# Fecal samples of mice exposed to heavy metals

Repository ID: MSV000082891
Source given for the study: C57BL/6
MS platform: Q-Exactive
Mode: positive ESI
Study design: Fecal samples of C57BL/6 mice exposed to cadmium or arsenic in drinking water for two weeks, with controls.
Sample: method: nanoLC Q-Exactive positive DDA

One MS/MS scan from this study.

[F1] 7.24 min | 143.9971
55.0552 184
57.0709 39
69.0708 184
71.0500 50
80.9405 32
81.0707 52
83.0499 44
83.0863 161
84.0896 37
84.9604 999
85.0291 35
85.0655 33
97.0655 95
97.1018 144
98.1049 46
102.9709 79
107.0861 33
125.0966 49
No confident match or formula.
